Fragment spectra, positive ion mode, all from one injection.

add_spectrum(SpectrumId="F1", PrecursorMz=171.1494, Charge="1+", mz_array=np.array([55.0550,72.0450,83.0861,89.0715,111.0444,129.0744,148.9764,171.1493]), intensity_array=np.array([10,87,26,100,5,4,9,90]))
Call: Ion C9H19N2O+, likely [M+H]+ of C9H18N2O; structure open. (p = 0.89). Elutes at 1.7 min.
Peaks:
171.1493 precursor
89.0715 C3H9N2O+ (C6H10 lost)
83.0861 C6H11+ (C3H8N2O lost)
72.0450 C3H6NO+ (C6H13N lost)
55.0550 C4H7+ (C5H12N2O lost)
Chance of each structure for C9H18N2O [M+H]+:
3-Cyclohexyl-1,1-dimethylurea, CN(C)C(=O)NC1CCCCC1: 0.14
something else: 0.86

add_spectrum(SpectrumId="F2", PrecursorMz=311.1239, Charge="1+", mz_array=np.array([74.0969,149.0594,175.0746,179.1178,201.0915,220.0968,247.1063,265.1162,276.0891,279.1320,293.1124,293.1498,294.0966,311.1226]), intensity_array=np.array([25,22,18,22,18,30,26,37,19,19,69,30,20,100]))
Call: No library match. No formula scored well. By mass alone: 74.0969 C4H12N+. Elutes at 1.7 min.

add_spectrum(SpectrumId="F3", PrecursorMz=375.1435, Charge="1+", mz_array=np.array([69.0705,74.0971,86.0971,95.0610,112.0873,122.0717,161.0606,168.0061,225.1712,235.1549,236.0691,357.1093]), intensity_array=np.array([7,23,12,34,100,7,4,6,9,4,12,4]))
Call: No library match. No formula scored well. By mass alone: 122.0717 C6H8N3+, 112.0873 C5H10N3+, 95.0610 C5H7N2+, 86.0971 C5H12N+, 74.0971 C4H12N+, 69.0705 C5H9+. Elutes at 1.7 min.

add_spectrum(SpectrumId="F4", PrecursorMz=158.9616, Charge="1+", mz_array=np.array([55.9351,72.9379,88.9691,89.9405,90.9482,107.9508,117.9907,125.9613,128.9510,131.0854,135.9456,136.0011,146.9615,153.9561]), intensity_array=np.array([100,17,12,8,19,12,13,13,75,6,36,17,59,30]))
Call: Likely inorganic or metal-containing ion. (p = 0.80). Elutes at 1.7 min.

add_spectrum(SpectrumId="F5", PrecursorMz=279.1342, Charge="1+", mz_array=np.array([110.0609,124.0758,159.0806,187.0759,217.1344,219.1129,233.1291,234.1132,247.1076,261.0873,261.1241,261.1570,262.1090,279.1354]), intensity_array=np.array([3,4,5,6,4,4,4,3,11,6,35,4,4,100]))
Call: Best ion formula, uncertain: C14H19N2O4+. (p = 0.76). Elutes at 1.7 min.
Peaks:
279.1354 precursor
262.1090 C14H16NO4+ (NH3 lost)
261.1241 C14H17N2O3+ (H2O lost)
247.1076 C13H15N2O3+ (CH4O lost)
234.1132 C13H16NO3+ (CH3NO lost)
233.1291 C13H17N2O2+ (CH2O2 lost)
219.1129 C12H15N2O2+ (C2H4O2 lost)
217.1344 C13H17N2O+ (CH2O3 lost)
187.0759 C12H11O2+ (C2H8N2O2 lost)
159.0806 C11H11O+ (C3H8N2O3 lost)
124.0758 C7H10NO+ (C7H9NO3 lost)
110.0609 C6H8NO+ (C8H11NO3 lost)

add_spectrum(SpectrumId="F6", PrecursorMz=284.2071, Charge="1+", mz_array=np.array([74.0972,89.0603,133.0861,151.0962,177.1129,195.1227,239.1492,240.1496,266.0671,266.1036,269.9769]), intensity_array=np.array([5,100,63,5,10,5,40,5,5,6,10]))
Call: Tentatively 3,6,9,12,15-Pentaoxaheptadecan-1-ol, CCOCCOCCOCCOCCOCCO (C12H26O6, [M+NH4]+). Class: Organooxygen compounds. (p = 0.53). Elutes at 1.7 min.
Peaks:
239.1492 C10H23O6+ (C2H7N lost)
195.1227 C8H19O5+ (C4H11NO lost)
151.0962 C6H15O4+ (C6H15NO2 lost)
133.0861 C6H13O3+ (C6H17NO3 lost)
89.0603 C4H9O2+ (C8H21NO4 lost)
Chance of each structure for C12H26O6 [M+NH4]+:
3,6,9,12,15-Pentaoxaheptadecan-1-ol, CCOCCOCCOCCOCCOCCO: 0.53
something else: 0.47

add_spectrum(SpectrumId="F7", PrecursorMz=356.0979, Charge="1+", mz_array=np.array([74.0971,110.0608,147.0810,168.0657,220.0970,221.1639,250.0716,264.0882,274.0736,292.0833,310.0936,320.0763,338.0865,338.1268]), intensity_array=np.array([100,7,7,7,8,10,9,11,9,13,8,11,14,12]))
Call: Best ion formula, uncertain: C15H18NO9+. (p = 0.65). Elutes at 1.8 min.
Peaks:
310.0936 C14H16NO7+ (CH2O2 lost)
292.0833 C14H14NO6+ (CH2O2 + H2O lost)
264.0882 C13H14NO5+ (C2H4O4 lost)
250.0716 C12H12NO5+ (C3H6O4 lost)
220.0970 C12H14NO3+ (C3H4O6 lost)
168.0657 C8H10NO3+ (C7H8O6 lost)
147.0810 C10H11O+
110.0608 C6H8NO+
74.0971 C4H12N+

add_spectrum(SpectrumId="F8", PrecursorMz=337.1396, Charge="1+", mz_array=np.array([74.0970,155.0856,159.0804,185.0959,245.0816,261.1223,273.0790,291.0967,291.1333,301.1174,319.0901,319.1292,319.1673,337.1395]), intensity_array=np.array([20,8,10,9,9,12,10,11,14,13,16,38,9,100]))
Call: Ion C16H21N2O6+, likely [M+H]+ of C16H20N2O6; structure open. A better scan would help confirm this. (p = 0.75). Elutes at 1.8 min.
Peaks:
337.1395 precursor
319.1292 C16H19N2O5+ (H2O lost)
245.0816 C14H13O4+ (C2H8N2O2 lost)
185.0959 C13H13O+ (C3H8N2O5 lost)
159.0804 C11H11O+ (C5H10N2O5 lost)
155.0856 C12H11+ (C4H10N2O6 lost)
74.0970 C4H12N+

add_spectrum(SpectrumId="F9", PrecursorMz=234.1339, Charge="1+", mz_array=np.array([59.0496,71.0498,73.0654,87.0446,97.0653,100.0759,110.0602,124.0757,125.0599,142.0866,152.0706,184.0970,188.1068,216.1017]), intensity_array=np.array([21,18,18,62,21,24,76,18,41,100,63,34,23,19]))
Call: Ion C10H20NO5+, likely [M+H]+ of C10H19NO5; structure open. (p = 0.81). Elutes at 1.8 min.
Peaks:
184.0970 C9H14NO3+ (CH6O2 lost)
152.0706 C8H10NO2+ (C2H10O3 lost)
142.0866 C7H12NO2+ (C3H8O3 lost)
125.0599 C7H9O2+ (C3H11NO3 lost)
124.0757 C7H10NO+ (C3H10O4 lost)
110.0602 C6H8NO+ (C4H12O4 lost)
100.0759 C5H10NO+ (C5H10O4 lost)
97.0653 C6H9O+ (C4H11NO4 lost)
87.0446 C4H7O2+ (C6H13NO3 lost)
73.0654 C4H9O+ (C6H11NO4 lost)
71.0498 C4H7O+ (C6H13NO4 lost)
59.0496 C3H7O+ (C7H13NO4 lost)
Chance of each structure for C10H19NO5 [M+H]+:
N-(4-hydroxy-5,6-dimethoxy-2-methyloxan-3-yl)acetamide, COC1OC(C)C(NC(C)=O)C(O)C1OC: 0.28
N-(4-hydroxy-2,5-dimethoxy-6-methyloxan-3-yl)acetamide, COC1OC(C)C(OC)C(O)C1NC(C)=O: 0.07
something else: 0.65

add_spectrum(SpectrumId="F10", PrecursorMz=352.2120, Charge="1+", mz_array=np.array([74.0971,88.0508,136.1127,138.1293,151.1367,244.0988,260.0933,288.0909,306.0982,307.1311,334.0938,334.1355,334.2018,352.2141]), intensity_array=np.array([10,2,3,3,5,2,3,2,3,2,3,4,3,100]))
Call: Best ion formula, uncertain: C19H30NO5+. Elutes at 1.8 min.

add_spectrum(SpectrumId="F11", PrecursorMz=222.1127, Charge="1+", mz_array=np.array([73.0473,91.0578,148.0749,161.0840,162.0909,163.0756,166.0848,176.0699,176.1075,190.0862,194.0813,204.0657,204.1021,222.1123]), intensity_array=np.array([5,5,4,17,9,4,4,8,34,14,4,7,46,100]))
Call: Ion C12H16NO3+, likely [M+H]+ of C12H15NO3; structure open. (p = 0.87). Elutes at 1.9 min.
Peaks:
222.1123 precursor
204.1021 C12H14NO2+ (H2O lost)
194.0813 C10H12NO3+ (C2H4 lost)
190.0862 C11H12NO2+ (CH4O lost)
176.1075 C11H14NO+ (CH2O2 lost)
163.0756 C10H11O2+ (C2H5NO lost)
162.0909 C10H12NO+ (C2H4O2 lost)
161.0840 C10H11NO+•

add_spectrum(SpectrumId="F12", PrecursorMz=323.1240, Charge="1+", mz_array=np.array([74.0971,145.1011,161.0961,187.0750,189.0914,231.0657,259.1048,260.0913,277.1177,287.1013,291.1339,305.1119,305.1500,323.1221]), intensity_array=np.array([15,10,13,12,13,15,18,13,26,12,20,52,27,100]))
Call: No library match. No formula scored well. By mass alone: 74.0971 C4H12N+. Elutes at 1.9 min.

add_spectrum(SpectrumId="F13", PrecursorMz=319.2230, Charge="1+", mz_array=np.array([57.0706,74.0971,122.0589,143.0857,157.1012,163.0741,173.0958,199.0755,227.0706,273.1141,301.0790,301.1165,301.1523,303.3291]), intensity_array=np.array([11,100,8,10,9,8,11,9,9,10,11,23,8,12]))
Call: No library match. No formula scored well. By mass alone: 74.0971 C4H12N+, 57.0706 C4H9+. Elutes at 1.9 min.

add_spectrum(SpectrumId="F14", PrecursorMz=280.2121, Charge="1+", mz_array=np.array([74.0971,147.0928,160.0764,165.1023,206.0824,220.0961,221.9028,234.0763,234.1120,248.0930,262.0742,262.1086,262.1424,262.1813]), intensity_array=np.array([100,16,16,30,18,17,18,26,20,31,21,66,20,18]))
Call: Best ion formula, uncertain: C13H30NO5+. The call may need more than this one scan. Elutes at 1.9 min.

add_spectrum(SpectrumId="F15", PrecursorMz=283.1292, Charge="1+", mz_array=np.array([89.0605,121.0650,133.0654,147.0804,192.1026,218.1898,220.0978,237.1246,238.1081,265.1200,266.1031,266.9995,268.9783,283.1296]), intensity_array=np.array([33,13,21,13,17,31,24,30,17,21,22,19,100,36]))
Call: Best ion formula, uncertain: C13H19N2O5+. (p = 0.55). Elutes at 1.9 min.
Peaks:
283.1296 precursor
266.1031 C13H16NO5+ (NH3 lost)
265.1200 C13H17N2O4+ (H2O lost)
238.1081 C12H16NO4+ (CH3NO lost)
237.1246 C12H17N2O3+ (CH2O2 lost)
220.0978 C12H14NO3+ (CH5NO2 lost)
192.1026 C11H14NO2+ (C2H5NO3 lost)
147.0804 C10H11O+ (C3H8N2O4 lost)
133.0654 C9H9O+ (C4H10N2O4 lost)
121.0650 C8H9O+ (C5H10N2O4 lost)
89.0605 C4H9O2+ (C9H10N2O3 lost)

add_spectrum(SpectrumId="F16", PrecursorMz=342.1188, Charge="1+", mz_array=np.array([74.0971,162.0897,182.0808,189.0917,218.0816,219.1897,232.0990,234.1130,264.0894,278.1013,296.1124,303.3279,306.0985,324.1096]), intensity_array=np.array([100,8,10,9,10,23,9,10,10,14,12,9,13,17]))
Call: Ion C15H20NO8+, likely [M+H]+ of C15H19NO8; structure open. (p = 0.70). Elutes at 2.0 min.
Peaks:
324.1096 C15H18NO7+ (H2O lost)
306.0985 C15H16NO6+ (2 H2O lost)
234.1130 C13H16NO3+ (C2H4O5 lost)
218.0816 C12H12NO3+ (C3H8O5 lost)
189.0917 C12H13O2+ (C3H7NO6 lost)
74.0971 C4H12N+

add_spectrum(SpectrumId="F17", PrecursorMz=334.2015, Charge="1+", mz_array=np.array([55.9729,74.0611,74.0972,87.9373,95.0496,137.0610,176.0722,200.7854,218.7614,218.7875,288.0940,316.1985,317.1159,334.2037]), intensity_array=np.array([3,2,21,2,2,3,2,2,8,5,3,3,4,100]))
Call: Ion C19H28NO4+, likely [M+H]+ of C19H27NO4; structure open. Elutes at 2.0 min.

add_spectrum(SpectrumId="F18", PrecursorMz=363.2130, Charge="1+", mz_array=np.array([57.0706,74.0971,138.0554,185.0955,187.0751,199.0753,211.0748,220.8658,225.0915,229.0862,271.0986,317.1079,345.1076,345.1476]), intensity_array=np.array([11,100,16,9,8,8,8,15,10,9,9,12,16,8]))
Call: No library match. Ranked ion formulas (unconfirmed): C16H31N2O7+, score 0.14. By mass alone: 138.0554 C7H8NO2+, 74.0971 C4H12N+, 57.0706 C4H9+. Elutes at 2.0 min.

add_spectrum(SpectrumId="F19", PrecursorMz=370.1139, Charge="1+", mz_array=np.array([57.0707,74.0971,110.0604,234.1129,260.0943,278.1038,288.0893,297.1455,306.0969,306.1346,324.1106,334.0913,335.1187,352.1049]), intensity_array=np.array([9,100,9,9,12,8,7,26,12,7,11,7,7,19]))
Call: Ion C16H20NO9+, likely [M+H]+ of C16H19NO9; structure open. (p = 0.72). Elutes at 2.0 min.
Peaks:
352.1049 C16H18NO8+ (H2O lost)
278.1038 C14H16NO5+ (C2H4O4 lost)
234.1129 C13H16NO3+ (C3H4O6 lost)
110.0604 C6H8NO+
74.0971 C4H12N+
57.0707 C4H9+

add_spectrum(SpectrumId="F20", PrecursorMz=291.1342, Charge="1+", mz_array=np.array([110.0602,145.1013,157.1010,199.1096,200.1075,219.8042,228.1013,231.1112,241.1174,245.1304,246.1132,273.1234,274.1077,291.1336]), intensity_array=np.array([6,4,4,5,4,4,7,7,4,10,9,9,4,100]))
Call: Composition C15H19N2O4+; not identified further. (p = 0.99). Elutes at 2.0 min.
Peaks:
291.1336 precursor
274.1077 C15H16NO4+ (NH3 lost)
273.1234 C15H17N2O3+ (H2O lost)
246.1132 C14H16NO3+ (CH3NO lost)
200.1075 C13H14NO+ (C2H5NO3 lost)
157.1010 C12H13+ (C3H6N2O4 lost)
145.1013 C11H13+ (C4H6N2O4 lost)
110.0602 C6H8NO+ (C9H11NO3 lost)

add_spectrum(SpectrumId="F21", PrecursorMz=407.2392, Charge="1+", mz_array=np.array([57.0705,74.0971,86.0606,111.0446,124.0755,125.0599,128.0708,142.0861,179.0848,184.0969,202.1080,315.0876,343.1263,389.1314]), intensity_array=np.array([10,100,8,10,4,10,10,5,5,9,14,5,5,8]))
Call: Best ion formula, uncertain: C18H35N2O8+. This ion alone may not settle the call. (p = 0.53). Elutes at 2.0 min.
Peaks:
202.1080 C9H16NO4+
184.0969 C9H14NO3+
142.0861 C7H12NO2+
128.0708 C6H10NO2+
125.0599 C7H9O2+
124.0755 C7H10NO+
111.0446 C6H7O2+
86.0606 C4H8NO+
74.0971 C4H12N+
57.0705 C4H9+

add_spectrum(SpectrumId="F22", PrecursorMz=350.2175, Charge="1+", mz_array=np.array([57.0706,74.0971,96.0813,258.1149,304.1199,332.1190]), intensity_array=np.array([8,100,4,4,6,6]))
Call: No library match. Ranked ion formulas (unconfirmed): C16H32NO7+, score 0.42. By mass alone: 74.0971 C4H12N+. Elutes at 2.0 min.

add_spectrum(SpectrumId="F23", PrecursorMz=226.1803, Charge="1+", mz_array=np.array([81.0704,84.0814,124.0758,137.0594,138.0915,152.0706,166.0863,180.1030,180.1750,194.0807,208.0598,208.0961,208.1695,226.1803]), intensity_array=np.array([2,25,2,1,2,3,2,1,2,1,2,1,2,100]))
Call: Best ion formula, uncertain: C13H24NO2+. (p = 0.84). Elutes at 2.1 min.
Peaks:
226.1803 precursor
208.1695 C13H22NO+ (H2O lost)
180.1750 C12H22N+ (CH2O2 lost)
138.0915 C8H12NO+ (C5H12O lost)
124.0758 C7H10NO+ (C6H14O lost)
84.0814 C5H10N+ (C8H14O2 lost)
81.0704 C6H9+ (C7H15NO2 lost)

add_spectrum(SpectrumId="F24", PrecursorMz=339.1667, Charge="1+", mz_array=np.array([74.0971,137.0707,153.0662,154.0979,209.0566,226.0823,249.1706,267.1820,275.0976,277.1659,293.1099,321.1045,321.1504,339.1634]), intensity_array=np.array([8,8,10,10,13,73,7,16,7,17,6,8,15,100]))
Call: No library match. No formula scored well. By mass alone: 154.0979 C7H12N3O+, 153.0662 C7H9N2O2+, 74.0971 C4H12N+. Elutes at 2.1 min.

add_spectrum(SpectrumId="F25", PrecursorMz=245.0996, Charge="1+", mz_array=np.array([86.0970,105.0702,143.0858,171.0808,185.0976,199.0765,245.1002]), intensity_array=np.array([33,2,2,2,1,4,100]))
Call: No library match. No formula scored well. By mass alone: 143.0858 C11H11+, 105.0702 C8H9+, 86.0970 C5H12N+. Possible markers: 86.0970 (leucine or isoleucine immonium). Elutes at 2.1 min.

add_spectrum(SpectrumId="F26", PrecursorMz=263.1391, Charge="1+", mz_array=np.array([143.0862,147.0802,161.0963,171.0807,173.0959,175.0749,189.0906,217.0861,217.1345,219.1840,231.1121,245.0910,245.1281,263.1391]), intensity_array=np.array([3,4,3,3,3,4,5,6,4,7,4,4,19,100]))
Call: Composition C14H19N2O3+; not identified further. May be an in-source fragment. Elutes at 2.1 min.

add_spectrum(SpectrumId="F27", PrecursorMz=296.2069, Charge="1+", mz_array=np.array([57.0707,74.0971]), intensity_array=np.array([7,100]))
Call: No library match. Ranked ion formulas (unconfirmed): C13H30NO6+, score 0.34. By mass alone: 74.0971 C4H12N+. Elutes at 2.1 min.

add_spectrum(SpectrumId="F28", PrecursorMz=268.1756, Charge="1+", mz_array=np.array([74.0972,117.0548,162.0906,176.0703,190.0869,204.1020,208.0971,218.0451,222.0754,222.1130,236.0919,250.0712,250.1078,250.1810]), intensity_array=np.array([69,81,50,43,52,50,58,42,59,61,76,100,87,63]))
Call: Best ion formula, uncertain: C11H26NO6+. The call may need more than this one scan. Elutes at 2.1 min.

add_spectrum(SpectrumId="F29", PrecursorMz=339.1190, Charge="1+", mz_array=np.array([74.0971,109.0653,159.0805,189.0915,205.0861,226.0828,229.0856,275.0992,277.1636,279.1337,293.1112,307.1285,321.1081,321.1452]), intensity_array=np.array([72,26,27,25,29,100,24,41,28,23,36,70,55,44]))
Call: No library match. No formula scored well. By mass alone: 159.0805 C11H11O+, 109.0653 C7H9O+, 74.0971 C4H12N+. Elutes at 2.1 min.

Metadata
Source given for the study: environmental samples
Mass spectrometer: Q Exactive HF
Preparation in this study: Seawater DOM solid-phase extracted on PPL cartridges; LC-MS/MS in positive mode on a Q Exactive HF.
Sample metadata: setting: ocean cast 43; extract: PPL solid-phase extraction; method: LC-MS/MS positive mode, Q Exactive HF; material: seawater dissolved organic matter
Data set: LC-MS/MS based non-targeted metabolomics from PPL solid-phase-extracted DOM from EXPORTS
